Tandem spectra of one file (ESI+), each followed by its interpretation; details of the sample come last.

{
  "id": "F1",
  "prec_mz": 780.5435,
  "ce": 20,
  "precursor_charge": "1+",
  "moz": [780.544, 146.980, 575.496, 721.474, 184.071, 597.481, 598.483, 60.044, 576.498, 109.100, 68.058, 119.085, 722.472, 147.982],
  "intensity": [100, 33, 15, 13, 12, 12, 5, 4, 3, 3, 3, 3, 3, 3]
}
Tentatively the lipid PC 34:2 (C42H80NO8P, [M+Na]+). RT 20.1 min.
Fragment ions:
780.544 precursor
721.474 C39H71NaO8P+ (loss of C3H9N)
575.496 C35H68NaO4+
146.980 C2H5NaO4P+
119.085 C9H11+
109.100 C8H13+
60.044 C2H6NO+

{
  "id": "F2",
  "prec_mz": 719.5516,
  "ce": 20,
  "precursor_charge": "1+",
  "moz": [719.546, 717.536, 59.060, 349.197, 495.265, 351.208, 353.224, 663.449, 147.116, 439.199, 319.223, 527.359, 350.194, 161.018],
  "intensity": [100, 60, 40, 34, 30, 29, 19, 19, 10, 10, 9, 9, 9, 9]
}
Small ions: 147.116 C11H15+, 59.060 C2H7N2+. RT 20.1 min.

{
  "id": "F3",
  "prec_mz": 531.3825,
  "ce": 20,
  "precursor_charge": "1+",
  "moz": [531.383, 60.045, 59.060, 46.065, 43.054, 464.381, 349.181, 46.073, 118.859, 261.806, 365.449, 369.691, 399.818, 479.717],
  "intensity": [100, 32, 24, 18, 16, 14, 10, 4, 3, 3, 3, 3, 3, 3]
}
Small ions: 59.060 C2H7N2+, 46.065 C2H8N+, 43.054 C3H7+. RT 20.1 min.

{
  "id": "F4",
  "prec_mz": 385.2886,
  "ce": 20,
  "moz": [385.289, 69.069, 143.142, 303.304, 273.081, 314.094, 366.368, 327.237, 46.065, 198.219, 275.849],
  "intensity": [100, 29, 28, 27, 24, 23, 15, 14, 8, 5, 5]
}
Small ions: 143.142 C9H19O+, 69.069 C5H9+, 46.065 C2H8N+. RT 20.1 min.

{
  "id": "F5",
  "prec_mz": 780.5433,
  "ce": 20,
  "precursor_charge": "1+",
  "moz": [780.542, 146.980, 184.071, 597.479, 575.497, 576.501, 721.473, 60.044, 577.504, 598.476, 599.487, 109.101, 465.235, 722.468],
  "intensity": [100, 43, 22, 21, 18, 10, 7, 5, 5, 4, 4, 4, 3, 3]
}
Tentatively the lipid PC 34:2 (C42H80NO8P, [M+Na]+). RT 20.1 min.
Fragment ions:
722.468 C38H70NNaO8P+ (loss of C4H10)
721.473 C39H71NaO8P+ (loss of C3H9N)
575.497 C35H68NaO4+
465.235 C23H39NaO6P+
146.980 C2H5NaO4P+
109.101 C8H13+
60.044 C2H6NO+

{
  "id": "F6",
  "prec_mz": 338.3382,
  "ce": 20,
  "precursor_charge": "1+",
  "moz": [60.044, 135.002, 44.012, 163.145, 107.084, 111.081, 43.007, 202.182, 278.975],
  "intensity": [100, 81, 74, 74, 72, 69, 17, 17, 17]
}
Tentative composition C22H44NO+. This scan alone may not settle the call. RT 20.1 min.
Fragment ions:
111.081 C7H11O+
107.084 C8H11+
60.044 C2H6NO+
44.012 CH2NO+

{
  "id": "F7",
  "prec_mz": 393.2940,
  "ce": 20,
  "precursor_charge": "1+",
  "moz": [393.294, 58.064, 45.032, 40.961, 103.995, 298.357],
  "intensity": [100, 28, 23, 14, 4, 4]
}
Tentative composition C22H42NaO4+. This scan alone may not settle the call. RT 20.1 min.

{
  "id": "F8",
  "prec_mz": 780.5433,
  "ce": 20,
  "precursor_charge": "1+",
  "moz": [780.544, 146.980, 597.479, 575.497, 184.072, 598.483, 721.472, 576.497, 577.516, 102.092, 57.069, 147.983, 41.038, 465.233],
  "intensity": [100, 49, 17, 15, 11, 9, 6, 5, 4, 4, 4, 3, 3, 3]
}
Tentatively the lipid PC 34:2 (C42H80NO8P, [M+Na]+). RT 20.1 min.
Fragment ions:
780.544 precursor
721.472 C39H71NaO8P+ (loss of C3H9N)
577.516 C37H69O4+
575.497 C35H68NaO4+
465.233 C23H39NaO6P+
146.980 C2H5NaO4P+
102.092 C5H12NO+
57.069 C4H9+
41.038 C3H5+

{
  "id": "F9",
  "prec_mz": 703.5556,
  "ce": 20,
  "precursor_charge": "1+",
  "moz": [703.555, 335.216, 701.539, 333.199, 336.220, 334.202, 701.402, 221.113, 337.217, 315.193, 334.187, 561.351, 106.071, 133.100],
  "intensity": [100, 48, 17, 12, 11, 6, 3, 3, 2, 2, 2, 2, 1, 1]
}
Tentative composition C45H76NaO4+. This scan alone may not settle the call. RT 20.1 min.

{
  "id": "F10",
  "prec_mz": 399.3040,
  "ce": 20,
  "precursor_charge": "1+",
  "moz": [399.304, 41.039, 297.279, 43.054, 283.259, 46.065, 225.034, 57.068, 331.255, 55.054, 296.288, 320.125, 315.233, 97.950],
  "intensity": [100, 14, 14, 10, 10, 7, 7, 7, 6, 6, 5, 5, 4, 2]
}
Small ions: 55.054 C4H7+, 46.065 C2H8N+, 43.054 C3H7+, 41.039 C3H5+. RT 20.1 min.

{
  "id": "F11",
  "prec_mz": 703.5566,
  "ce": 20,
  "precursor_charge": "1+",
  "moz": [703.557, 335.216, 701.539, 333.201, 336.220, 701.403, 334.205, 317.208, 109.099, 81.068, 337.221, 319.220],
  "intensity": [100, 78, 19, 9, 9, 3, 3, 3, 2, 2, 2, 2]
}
Tentatively the lipid CE 18:2;O2 (C45H76O4, [M+Na]+). RT 20.2 min.
Fragment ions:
703.557 precursor
335.216 C18H32NaO4+
333.201 C18H30NaO4+

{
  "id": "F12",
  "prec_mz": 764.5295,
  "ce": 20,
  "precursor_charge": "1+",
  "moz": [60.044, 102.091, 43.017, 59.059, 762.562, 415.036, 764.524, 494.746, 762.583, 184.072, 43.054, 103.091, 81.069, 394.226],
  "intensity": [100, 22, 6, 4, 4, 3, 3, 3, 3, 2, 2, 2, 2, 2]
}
Small ions: 102.091 C5H12NO+, 60.044 C2H6NO+, 43.017 C2H3O+. RT 20.2 min.

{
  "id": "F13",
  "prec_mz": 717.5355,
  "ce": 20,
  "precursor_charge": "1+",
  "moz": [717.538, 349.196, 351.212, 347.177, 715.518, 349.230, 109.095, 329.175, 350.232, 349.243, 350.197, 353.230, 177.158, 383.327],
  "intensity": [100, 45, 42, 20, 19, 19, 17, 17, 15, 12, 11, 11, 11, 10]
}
Not annotated. RT 20.2 min.

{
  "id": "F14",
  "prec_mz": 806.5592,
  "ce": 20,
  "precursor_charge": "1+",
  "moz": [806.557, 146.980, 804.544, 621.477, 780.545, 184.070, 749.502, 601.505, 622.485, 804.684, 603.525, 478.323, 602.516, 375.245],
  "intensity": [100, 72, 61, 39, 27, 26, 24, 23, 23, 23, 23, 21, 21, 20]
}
Tentative composition C44H82NNaO8P+. This ion alone may not settle the call. RT 20.2 min.
Fragment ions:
806.557 precursor
780.545 C42H80NNaO8P+ (loss of C2H2)
749.502 C41H75NaO8P+ (loss of C3H7N)
478.323 C22H50NNaO6P+
146.980 C2H5NaO4P+

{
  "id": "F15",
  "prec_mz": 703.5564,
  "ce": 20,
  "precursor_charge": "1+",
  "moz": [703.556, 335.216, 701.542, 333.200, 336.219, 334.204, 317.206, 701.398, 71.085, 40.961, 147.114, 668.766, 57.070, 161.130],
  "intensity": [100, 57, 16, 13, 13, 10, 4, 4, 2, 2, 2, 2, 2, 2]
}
Likely formula C45H76O4 ([M+Na]+, ion C45H76NaO4+). This scan alone may not settle the call. RT 20.2 min.
Fragment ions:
703.556 precursor
335.216 C18H32NaO4+
333.200 C18H30NaO4+
317.206 C18H30NaO3+
71.085 C5H11+

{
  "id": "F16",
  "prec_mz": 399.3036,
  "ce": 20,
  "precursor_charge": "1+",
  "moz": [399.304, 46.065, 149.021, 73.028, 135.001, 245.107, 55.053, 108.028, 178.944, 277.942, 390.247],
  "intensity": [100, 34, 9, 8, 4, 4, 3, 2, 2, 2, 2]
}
Small ions: 73.028 C3H5O2+, 55.053 C4H7+, 46.065 C2H8N+. RT 20.2 min.

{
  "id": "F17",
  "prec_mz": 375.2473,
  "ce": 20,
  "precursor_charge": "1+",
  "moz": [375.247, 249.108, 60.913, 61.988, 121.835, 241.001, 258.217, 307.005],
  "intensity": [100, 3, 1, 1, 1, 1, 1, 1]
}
Tentative composition C21H36NaO4+. RT 20.2 min.
Fragment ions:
375.247 precursor
249.108 C12H18NaO4+ (loss of C9H18)

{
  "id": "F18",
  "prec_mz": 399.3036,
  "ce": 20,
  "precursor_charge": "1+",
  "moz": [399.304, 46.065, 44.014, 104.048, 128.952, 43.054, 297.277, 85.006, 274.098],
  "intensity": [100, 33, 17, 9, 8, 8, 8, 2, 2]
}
Small ions: 46.065 C2H8N+, 43.054 C3H7+. RT 20.2 min.

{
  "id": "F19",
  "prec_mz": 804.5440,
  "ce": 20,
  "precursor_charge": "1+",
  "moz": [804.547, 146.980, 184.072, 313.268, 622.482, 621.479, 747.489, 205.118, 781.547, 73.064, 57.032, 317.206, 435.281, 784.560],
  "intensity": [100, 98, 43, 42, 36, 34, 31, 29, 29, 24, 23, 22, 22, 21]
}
Tentatively the lipid PC 36:4 (C44H80NO8P, [M+Na]+). This scan alone may not settle the call. RT 20.2 min.
Fragment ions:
804.547 precursor
747.489 C41H73NaO8P+ (loss of C3H7N)
435.281 C20H45NaO6P+
317.206 C18H30NaO3+
205.118 C11H18NaO2+
146.980 C2H5NaO4P+
73.064 C4H9O+
57.032 C3H5O+

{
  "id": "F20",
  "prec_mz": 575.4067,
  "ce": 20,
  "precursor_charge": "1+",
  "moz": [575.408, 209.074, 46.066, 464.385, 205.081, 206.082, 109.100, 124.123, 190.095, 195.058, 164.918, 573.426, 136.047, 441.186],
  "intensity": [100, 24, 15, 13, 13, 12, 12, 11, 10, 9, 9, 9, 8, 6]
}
Small ions: 109.100 C8H13+. RT 20.2 min.

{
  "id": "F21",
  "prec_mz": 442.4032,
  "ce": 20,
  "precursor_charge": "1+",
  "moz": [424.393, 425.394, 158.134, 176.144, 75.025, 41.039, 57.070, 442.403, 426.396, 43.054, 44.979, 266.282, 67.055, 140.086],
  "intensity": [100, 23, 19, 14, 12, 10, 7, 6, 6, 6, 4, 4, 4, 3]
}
Losses from the precursor: H2O to 424.393. Small ions: 57.070 C4H9+, 43.054 C3H7+, 41.039 C3H5+. Candidate ion formulas, none certain: C27H56NOS+ 0.34. RT 20.2 min.

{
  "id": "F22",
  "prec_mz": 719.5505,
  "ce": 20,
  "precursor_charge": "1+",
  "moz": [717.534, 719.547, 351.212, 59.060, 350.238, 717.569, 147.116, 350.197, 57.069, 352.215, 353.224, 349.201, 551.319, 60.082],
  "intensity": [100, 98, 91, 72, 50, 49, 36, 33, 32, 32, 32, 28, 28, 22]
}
Small ions: 147.116 C11H15+, 59.060 C2H7N2+. RT 20.2 min.

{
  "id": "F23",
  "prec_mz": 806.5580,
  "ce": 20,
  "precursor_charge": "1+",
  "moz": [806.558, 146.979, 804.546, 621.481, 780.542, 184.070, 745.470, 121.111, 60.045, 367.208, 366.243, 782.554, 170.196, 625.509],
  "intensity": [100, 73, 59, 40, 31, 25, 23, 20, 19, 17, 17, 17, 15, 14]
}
Unknown. RT 20.2 min.

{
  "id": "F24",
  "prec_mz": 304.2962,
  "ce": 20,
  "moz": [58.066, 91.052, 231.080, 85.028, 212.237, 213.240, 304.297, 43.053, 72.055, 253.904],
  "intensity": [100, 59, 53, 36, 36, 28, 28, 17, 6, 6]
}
The ion is C21H38N+. This scan alone may not settle the call. RT 20.2 min.

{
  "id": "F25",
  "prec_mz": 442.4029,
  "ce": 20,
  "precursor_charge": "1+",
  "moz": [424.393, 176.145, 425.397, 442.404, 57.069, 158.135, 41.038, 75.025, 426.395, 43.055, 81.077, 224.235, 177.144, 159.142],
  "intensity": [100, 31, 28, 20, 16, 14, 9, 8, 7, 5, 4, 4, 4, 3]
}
Losses from the precursor: H2O to 424.393. Small ions: 57.069 C4H9+, 41.038 C3H5+. RT 20.2 min.

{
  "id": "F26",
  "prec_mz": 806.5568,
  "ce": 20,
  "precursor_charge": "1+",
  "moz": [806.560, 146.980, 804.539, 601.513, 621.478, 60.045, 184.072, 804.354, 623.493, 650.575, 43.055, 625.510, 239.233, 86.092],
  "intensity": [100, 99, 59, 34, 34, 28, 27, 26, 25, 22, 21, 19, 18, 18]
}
No confident match or formula. RT 20.2 min.

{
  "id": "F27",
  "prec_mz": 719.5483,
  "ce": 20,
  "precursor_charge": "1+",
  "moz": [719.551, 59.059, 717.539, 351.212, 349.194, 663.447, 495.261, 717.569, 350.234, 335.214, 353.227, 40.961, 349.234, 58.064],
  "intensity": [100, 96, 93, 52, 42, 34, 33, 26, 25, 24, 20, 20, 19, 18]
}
Small ions: 58.064 C3H8N+. RT 20.2 min.

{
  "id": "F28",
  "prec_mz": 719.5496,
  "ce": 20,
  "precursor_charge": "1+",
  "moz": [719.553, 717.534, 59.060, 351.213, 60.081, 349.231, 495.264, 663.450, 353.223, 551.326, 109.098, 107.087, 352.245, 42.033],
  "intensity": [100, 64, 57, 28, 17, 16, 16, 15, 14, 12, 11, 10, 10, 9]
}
Small ions: 59.060 C2H7N2+. RT 20.2 min.

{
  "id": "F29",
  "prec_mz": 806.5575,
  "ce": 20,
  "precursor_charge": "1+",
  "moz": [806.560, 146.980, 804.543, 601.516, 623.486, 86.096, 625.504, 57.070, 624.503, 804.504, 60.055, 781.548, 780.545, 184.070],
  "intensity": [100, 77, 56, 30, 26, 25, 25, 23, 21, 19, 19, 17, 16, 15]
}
Tentatively the lipid PC 36:3 (C44H82NO8P, [M+Na]+). This ion alone may not settle the call. RT 20.2 min.
Fragment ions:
806.560 precursor
780.545 C42H80NNaO8P+ (loss of C2H2)
624.503 C35H72NNaO4P+ (loss of C9H10O4)
601.516 C39H69O4+
146.980 C2H5NaO4P+
86.096 C5H12N+
57.070 C4H9+

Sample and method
Organism: Homo sapiens
Acquired on: Bruker TIMS tof MS
Extract: FASP residue (concentrate)
Material: urine
Sample: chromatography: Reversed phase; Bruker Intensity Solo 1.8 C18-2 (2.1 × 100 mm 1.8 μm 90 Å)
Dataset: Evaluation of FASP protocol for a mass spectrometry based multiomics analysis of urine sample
